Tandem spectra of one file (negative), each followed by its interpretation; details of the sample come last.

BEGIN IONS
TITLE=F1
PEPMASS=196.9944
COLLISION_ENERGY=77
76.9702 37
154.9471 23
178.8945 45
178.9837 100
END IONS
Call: Reads as inorganic or metal-containing ion. RT 1085 s.

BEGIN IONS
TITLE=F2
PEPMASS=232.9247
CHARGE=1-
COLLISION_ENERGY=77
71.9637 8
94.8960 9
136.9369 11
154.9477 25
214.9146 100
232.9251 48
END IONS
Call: Reads as inorganic or metal-containing ion. RT 1085 s.

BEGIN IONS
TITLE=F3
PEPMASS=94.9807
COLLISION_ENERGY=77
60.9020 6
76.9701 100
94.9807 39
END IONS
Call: Ion formula CH3O3S-; adduct and structure open. A better scan would help confirm this. RT 1085 s.
Chance of each structure for CH4O3S [M-H]-: Methanesulfonic acid, CS(=O)(=O)O 0.26; C=S(=O)(O)O 0.04; none of these 0.70
Peak formulas, by exact mass: 76.9701 = CHO2S- loss of H2O; 94.9807 = CH3O3S- (precursor)

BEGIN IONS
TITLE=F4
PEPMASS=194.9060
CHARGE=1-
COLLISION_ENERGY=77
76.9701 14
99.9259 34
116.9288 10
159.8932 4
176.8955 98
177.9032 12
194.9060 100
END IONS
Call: Reads as inorganic or metal-containing ion. RT 1086 s.

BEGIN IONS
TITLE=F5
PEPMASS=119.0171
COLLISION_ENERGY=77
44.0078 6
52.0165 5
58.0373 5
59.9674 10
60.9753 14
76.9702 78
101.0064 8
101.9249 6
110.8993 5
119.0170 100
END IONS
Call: Tentative composition C4H7O2S-. Class: Sulfonyls. RT 1086 s.
Peak formulas, by exact mass: 60.9753 = CHOS- loss of C3H6O; 76.9702 = CHO2S- loss of C3H6; 101.0064 = C4H5OS- loss of H2O; 119.0170 = C4H7O2S- (precursor)

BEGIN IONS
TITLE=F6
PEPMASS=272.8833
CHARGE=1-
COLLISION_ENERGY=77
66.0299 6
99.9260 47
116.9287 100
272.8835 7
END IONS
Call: Reads as inorganic or metal-containing ion. A better scan would help confirm this. RT 1087 s.

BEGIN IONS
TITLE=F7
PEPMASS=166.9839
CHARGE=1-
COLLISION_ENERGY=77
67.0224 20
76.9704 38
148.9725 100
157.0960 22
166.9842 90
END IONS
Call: Reads as inorganic or metal-containing ion. RT 1088 s.

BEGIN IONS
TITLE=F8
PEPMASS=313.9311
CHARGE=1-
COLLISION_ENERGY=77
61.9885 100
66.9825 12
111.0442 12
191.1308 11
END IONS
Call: Reads as inorganic or metal-containing ion. A better scan would help confirm this. RT 1088 s.

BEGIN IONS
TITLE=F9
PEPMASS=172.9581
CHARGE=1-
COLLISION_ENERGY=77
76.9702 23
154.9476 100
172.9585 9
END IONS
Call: Reads as inorganic or metal-containing ion. RT 1089 s.

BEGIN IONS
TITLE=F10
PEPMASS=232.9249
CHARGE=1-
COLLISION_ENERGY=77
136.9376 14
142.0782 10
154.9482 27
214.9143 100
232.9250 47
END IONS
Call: Reads as inorganic or metal-containing ion. RT 1089 s.

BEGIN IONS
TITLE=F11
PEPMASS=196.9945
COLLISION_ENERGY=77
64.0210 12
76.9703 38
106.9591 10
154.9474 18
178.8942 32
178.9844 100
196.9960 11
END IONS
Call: Reads as inorganic or metal-containing ion. RT 1089 s.

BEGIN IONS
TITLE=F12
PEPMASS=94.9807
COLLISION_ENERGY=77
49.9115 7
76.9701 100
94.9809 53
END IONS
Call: Ion formula CH3O3S-; adduct and structure open. A better scan would help confirm this. RT 1089 s.
Chance of each structure for CH4O3S [M-H]-: Methanesulfonic acid, CS(=O)(=O)O 0.26; C=S(=O)(O)O 0.05; hydroxymethanesulfinic acid, O=S(O)CO 0.03; none of these 0.66
Peak formulas, by exact mass: 76.9701 = CHO2S- loss of H2O; 94.9809 = CH3O3S- (precursor)

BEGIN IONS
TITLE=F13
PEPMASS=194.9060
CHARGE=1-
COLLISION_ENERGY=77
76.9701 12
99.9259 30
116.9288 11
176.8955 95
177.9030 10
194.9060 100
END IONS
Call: Reads as inorganic or metal-containing ion. RT 1089 s.

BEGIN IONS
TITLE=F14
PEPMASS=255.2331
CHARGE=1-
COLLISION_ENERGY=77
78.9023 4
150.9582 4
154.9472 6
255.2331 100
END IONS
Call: Ion formula C16H31O2-; adduct and structure open. RT 1089 s.

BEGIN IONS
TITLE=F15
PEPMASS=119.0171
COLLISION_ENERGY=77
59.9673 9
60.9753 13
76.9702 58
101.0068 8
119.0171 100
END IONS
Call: Tentative composition C4H7O2S-. Class: Sulfonyls. RT 1090 s.
Peak formulas, by exact mass: 60.9753 = CHOS- loss of C3H6O; 76.9702 = CHO2S- loss of C3H6; 101.0068 = C4H5OS- loss of H2O; 119.0171 = C4H7O2S- (precursor)

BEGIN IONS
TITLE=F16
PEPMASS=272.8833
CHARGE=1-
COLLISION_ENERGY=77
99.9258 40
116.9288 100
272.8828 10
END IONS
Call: Reads as inorganic or metal-containing ion. A better scan would help confirm this. RT 1091 s.

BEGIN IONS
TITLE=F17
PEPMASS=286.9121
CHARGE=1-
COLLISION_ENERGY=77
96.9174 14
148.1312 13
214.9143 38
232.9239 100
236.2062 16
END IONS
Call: Reads as inorganic or metal-containing ion. RT 1091 s.

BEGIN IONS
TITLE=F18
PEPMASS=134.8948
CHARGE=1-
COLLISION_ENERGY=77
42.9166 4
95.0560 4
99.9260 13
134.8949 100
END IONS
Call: Reads as inorganic or metal-containing ion. A better scan would help confirm this. RT 1091 s.

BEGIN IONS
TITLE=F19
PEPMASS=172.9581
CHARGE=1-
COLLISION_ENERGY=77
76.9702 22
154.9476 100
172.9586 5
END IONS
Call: Tentative composition C2H5O5S2-. A better scan would help confirm this. RT 1092 s.
Peak formulas, by exact mass: 76.9702 = CHO2S- loss of CH4O3S; 154.9476 = C2H3O4S2- loss of H2O; 172.9586 = C2H5O5S2- (precursor)

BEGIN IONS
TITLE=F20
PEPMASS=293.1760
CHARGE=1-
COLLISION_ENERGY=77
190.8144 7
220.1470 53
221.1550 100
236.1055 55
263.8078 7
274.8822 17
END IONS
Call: Tentative formulas, best first: C17H25O4-, score 0.89. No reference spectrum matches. RT 1092 s.

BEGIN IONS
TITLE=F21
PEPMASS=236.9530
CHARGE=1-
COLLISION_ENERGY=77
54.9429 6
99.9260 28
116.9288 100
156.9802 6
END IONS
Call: Reads as inorganic or metal-containing ion. A better scan would help confirm this. RT 1092 s.

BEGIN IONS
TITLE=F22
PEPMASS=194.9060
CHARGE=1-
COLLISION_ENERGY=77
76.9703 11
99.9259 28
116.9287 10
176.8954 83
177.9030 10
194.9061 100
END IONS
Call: Reads as inorganic or metal-containing ion. RT 1092 s.

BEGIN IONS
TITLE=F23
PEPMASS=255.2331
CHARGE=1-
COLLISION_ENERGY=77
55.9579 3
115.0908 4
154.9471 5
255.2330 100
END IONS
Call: Ion formula C16H31O2-; adduct and structure open. RT 1092 s.

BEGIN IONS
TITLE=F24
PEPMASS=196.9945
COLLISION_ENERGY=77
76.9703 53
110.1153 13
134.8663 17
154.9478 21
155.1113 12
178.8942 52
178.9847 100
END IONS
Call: Reads as inorganic or metal-containing ion. RT 1092 s.

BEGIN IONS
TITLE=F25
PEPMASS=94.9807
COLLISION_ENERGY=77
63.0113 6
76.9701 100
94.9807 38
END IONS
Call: Ion formula CH3O3S-; adduct and structure open. A better scan would help confirm this. RT 1093 s.
Chance of each structure for CH4O3S [M-H]-: Methanesulfonic acid, CS(=O)(=O)O 0.26; C=S(=O)(O)O 0.06; hydroxymethanesulfinic acid, O=S(O)CO 0.03; none of these 0.65
Peak formulas, by exact mass: 76.9701 = CHO2S- loss of H2O; 94.9807 = CH3O3S- (precursor)

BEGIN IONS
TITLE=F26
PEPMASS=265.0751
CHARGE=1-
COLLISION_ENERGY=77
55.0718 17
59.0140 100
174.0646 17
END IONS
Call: Ion formula C10H17O6S-; adduct and structure open. A better scan would help confirm this. RT 1094 s.
Peak formulas, by exact mass: 59.0140 = C2H3O2-

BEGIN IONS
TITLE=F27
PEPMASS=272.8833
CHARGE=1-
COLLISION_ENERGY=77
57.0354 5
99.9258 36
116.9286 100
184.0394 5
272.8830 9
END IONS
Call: Reads as inorganic or metal-containing ion. RT 1094 s.

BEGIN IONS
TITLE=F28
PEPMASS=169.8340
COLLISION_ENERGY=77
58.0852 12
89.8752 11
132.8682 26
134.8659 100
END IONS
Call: Reads as inorganic or metal-containing ion. RT 1095 s.

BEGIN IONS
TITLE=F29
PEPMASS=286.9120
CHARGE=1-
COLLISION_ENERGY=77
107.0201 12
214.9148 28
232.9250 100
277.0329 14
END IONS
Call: Reads as inorganic or metal-containing ion. RT 1095 s.

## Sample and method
Species: Escherichia coli
MS platform: Thermo Orbitrap Exploris 240
Preparation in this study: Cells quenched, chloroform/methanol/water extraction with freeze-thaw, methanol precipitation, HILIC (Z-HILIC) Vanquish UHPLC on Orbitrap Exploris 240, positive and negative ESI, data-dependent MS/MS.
Treatment: untreated growth control
Strain: clinical isolate
Time: 0 h
Material: bacterial cell pellet
Project: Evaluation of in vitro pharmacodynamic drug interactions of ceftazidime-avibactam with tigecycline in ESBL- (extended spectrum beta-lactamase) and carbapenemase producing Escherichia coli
